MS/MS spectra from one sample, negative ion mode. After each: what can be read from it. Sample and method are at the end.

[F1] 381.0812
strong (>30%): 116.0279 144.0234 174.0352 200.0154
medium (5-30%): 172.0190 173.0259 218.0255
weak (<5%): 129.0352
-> Tentative formulas, best first: C18H16ClF2N2O3-, score 0.27.

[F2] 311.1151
strong (>30%): 311.1166 [C16H15N4O3- precursor]
medium (5-30%): 117.0429 145.0302 150.0368 159.0471 171.0451 [C11H7O2- loss of C5H8N4O] 183.0527 [C6H7N4O3- loss of C10H8] 195.0499 296.0398
weak (<5%): 101.0364 [C3H5N2O2-] 105.0300 [C2H5N2O3-] 114.0324 121.0660 [C8H9O- loss of C8H6N4O2] 127.0811 134.0324 137.0242 [C7H5O3- loss of C9H10N4] 156.0580 [C11H8O-•] 158.0456 165.1337 167.0493 177.0198 185.0680 [C6H9N4O3- loss of C10H6] 186.0320 [C11H6O3-•] 197.0345 211.0432 214.0364 229.8621 231.1660
-> Ion formula probably C16H15N4O3-. (p = 0.54).

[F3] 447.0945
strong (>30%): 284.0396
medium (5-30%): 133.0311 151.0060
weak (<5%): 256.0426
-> Tentatively Kaempferol-3-O-glucoside, O=c1c(OC2OC(CO)C(O)C(O)C2O)c(-c2ccc(O)cc2)oc2cc(O)cc(O)c12 or a related isomer (C21H20O11, [M-H]-). Class: Flavonoids. (p = 0.65).
Possible structures for C21H20O11 [M-H]- (probability): Kaempferol-3-O-glucoside, O=c1c(OC2OC(CO)C(O)C(O)C2O)c(-c2ccc(O)cc2)oc2cc(O)cc(O)c12 (0.22); Luteolin-7-glucoside, O=c1cc(-c2ccc(O)c(O)c2)oc2cc(OC3OC(CO)C(O)C(O)C3O)cc(O)c12 (0.16); not listed (0.62)

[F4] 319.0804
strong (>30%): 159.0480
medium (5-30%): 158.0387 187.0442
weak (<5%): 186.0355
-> Tentative formulas, best first: C17H16FO3S-, score 0.62. Top candidate: [M-H]- of C17H17FO3S. Under C17H16FO3S-: assigned ions: 187.0442 C8H11O3S-, 159.0480 C7H11O2S-.

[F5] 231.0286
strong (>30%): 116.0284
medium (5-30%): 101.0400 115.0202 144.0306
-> Fragments with one fitting formula: 101.0400 C8H5-.

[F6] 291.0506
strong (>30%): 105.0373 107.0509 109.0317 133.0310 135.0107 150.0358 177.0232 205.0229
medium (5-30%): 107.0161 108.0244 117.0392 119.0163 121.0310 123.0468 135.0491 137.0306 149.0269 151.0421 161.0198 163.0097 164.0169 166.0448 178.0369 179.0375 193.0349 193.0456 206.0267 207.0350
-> Ion formula probably C14H11O7-. Much of the strong signal is not assigned to this ion.

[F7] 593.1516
strong (>30%): 285.0463 [C8H13O11-]
medium (5-30%): 284.0379 286.0525
-> Likely formula C27H30O15 ([M-H]-, ion C27H29O15-). Class: Flavonoids. (p = 0.92).
Possible structures for C27H30O15 [M-H]- (probability): kaempferol-3-O-rutinoside, CC1OC(OCC2OC(Oc3c(-c4ccc(O)cc4)oc4cc(O)cc(O)c4c3=O)C(O)C(O)C2O)C(O)C(O)C1O (0.30); Veronicastroside, CC1OC(OC2C(Oc3cc(O)c4c(=O)cc(-c5ccc(O)c(O)c5)oc4c3)OC(CO)C(O)C2O)C(O)C(O)C1O (0.09); Kaempferol-7-O-neohesperidoside, CC1OC(OC2C(Oc3cc(O)c4c(=O)c(O)c(-c5ccc(O)cc5)oc4c3)OC(CO)C(O)C2O)C(O)C(O)C1O (0.08); Datiscetin-3-O-rutinoside, CC1OC(OCC2OC(Oc3c(-c4ccccc4O)oc4cc(O)cc(O)c4c3=O)C(O)C(O)C2O)C(O)C(O)C1O (0.05); Kaempferol 7-O-rutinoside, CC1OC(OCC2OC(Oc3cc(O)c4c(=O)c(O)c(-c5ccc(O)cc5)oc4c3)C(O)C(O)C2O)C(O)C(O)C1O (0.05); not listed (0.43)

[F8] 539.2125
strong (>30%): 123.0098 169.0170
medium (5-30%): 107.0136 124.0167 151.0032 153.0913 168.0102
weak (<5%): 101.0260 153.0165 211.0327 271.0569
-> Likely formula C26H36O12 ([M-H]-, ion C26H35O12-).

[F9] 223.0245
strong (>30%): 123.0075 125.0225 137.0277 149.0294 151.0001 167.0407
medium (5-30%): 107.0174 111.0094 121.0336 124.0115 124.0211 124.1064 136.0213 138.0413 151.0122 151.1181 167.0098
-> Likely formula C10H8O6 ([M-H]-, ion C10H7O6-). Much of the strong signal is not assigned to this ion.

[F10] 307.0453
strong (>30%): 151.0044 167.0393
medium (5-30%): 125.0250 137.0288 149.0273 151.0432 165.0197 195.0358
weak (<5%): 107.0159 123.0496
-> Ion formula probably C14H11O8-. Much of the strong signal is not assigned to this ion.

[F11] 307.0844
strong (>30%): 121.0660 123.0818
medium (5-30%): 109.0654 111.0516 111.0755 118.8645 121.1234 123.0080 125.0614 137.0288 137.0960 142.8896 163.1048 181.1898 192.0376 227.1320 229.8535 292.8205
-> Fragments with one fitting formula: 125.0614 C7H9O2-, 123.0818 C8H11O-, 121.0660 C8H9O-.

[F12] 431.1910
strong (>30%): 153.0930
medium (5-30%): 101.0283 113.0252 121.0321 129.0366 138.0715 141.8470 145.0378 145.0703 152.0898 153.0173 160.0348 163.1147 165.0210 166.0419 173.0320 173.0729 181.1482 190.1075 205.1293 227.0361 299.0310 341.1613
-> Fragments with one fitting formula: 153.0930 C9H13O2-, 113.0252 C5H5O3-. Commonly read as 113.0252 (hexuronic acid or hexose fragment), though other structures fit.

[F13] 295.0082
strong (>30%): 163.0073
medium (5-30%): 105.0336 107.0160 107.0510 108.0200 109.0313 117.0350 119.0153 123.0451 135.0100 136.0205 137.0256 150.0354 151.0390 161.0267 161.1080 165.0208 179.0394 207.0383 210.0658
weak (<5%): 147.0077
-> Fragments with one fitting formula: 108.0200 C4H2N3O-.

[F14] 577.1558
strong (>30%): 269.0519 [C8H13O10-]
-> [M-H]- of C27H30O14; probably Rhoifolin, CC1OC(OC2C(Oc3cc(O)c4c(=O)cc(-c5ccc(O)cc5)oc4c3)OC(CO)C(O)C2O)C(O)C(O)C1O or a near isomer. (p = 0.81).
Possible structures for C27H30O14 [M-H]- (probability): Rhoifolin, CC1OC(OC2C(Oc3cc(O)c4c(=O)cc(-c5ccc(O)cc5)oc4c3)OC(CO)C(O)C2O)C(O)C(O)C1O (0.30); CC1OC(OC2C(Oc3ccc(-c4coc5cc(O)cc(O)c5c4=O)cc3)OC(CO)C(O)C2O)C(O)C(O)C1O (0.05); not listed (0.65)

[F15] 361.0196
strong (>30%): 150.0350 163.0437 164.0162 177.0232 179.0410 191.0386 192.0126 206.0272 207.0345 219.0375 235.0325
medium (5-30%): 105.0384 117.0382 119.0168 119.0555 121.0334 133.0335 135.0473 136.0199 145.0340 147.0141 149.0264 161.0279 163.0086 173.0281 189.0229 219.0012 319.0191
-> Tentative formulas, best first: C12H14ClN4O3S2-, score 0.08.

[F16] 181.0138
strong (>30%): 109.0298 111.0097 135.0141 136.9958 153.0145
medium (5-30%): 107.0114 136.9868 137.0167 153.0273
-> Composition C8H5O5-; not identified further. Much of the strong signal is not assigned to this ion.

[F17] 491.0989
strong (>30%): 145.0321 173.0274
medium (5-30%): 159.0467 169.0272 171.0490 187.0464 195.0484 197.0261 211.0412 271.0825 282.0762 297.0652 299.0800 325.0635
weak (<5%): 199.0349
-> No annotation.

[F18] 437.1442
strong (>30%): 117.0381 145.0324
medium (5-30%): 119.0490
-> Tentative formulas, best first: C26H21N4OS-, score 0.11.

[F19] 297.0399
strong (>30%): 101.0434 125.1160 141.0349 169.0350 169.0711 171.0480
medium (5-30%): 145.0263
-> Ion formula probably C16H9O6-. Much of the strong signal is not assigned to this ion.
